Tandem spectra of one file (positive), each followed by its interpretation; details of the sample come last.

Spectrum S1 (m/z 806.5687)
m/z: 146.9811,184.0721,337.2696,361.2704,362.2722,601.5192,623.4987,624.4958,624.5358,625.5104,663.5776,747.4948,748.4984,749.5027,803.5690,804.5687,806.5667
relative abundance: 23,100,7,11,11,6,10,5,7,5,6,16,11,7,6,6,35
ion: -,-,C21H37O3+,C23H37O3+,-,-,-,-,-,C34H74O7P+,-,C43H72O8P+ loss of C3H9N,C43H73O8P+•,C43H74O8P+ loss of C3H7N,-,-,C46H81NO8P+ (precursor)
Annotation?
Likely formula C46H80NO8P ([M+H]+, ion C46H81NO8P+). Likely class: Glycerophospholipids. It comes off at 11.7 min.

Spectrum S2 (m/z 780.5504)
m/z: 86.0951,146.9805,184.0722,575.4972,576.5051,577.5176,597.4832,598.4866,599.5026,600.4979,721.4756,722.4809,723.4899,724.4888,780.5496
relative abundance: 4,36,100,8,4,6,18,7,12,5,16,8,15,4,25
ion: C5H12N+,C2H5NaO4P+,-,-,-,-,-,-,C39H67O4+,-,C39H71NaO8P+ loss of C3H9N,-,C39H73NaO8P+ loss of C3H7N,-,C42H80NNaO8P+ (precursor)
What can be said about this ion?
Ion formula probably C42H80NNaO8P+. Likely class: Glycerophospholipids. It comes off at 11.5 min.

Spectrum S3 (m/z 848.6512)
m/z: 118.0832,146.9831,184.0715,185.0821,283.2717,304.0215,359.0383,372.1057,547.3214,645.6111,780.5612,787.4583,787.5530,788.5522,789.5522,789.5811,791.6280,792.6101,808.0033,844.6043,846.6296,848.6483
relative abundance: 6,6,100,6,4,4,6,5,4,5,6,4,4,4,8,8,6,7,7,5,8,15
ion: -,C4H4O4P+,-,-,-,-,-,-,-,C43H81O3+,-,-,-,-,-,-,C48H88O6P+ loss of C2H3NO,-,-,-,-,C50H91NO7P+ (precursor)
Which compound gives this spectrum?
Probably PC O-42:6, C50H90NO7P, as [M+H]+. It comes off at 11.6 min.

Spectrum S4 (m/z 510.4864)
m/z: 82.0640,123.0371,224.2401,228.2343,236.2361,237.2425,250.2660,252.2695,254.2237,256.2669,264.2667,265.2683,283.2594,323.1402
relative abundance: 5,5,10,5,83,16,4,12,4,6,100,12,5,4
ion: C5H8N+,-,-,-,C16H30N+,-,-,-,-,-,C18H34N+,-,-,-
What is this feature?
Tentatively the lipid Cer 32:1;O2 (C32H63NO3, [M+H]+). A better scan would help confirm this. It comes off at 11.3 min.

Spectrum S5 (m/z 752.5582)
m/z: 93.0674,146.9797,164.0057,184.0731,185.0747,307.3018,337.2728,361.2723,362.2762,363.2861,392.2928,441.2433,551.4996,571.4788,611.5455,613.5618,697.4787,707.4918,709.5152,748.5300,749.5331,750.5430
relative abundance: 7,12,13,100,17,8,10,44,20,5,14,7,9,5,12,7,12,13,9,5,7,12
ion: -,-,-,-,-,-,C21H37O3+,C23H37O3+,-,C23H39O3+,C27H38NO+,-,C35H67O4+,C34H68O4P+,C38H76O3P+,-,-,-,C41H74O7P+ loss of C2H5N,-,-,-
Identity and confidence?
Ion formula probably C43H79NO7P+. Likely class: Glycerophospholipids. It comes off at 11.6 min.

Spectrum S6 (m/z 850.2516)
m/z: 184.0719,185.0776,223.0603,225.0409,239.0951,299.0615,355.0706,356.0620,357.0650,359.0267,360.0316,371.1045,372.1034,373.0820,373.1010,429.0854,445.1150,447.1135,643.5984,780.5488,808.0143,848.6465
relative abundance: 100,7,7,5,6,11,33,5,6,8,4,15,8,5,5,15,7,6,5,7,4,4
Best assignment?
Likely siloxane background ion. A better scan would help confirm this. It comes off at 11.4 min.

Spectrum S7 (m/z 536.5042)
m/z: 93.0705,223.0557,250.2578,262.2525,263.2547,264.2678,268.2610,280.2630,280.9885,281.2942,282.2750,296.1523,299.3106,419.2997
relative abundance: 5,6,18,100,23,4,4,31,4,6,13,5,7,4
ion: -,-,-,C18H32N+,-,C18H34N+,C17H34NO+,C18H34NO+,-,-,-,-,-,-
Annotation?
Tentatively the lipid Cer 34:2;O2 (C34H65NO3, [M+H]+). A better scan would help confirm this. It comes off at 11.4 min.

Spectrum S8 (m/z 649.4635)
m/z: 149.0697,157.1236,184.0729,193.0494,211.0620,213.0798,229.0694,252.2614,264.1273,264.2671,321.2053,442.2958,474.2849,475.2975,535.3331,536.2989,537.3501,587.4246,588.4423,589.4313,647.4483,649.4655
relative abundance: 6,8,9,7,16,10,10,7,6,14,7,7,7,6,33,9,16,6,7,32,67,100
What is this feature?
Ion formula probably C38H65O8+. A better scan would help confirm this. It comes off at 11.3 min.

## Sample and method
Source: Homo sapiens
MS platform: maXis
Material: sputum
Extract: ethyl acetate and methanol
Clinical group: cystic fibrosis
Method: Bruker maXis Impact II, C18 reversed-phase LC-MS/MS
Dataset: Longitudinal CF Sputum Samples
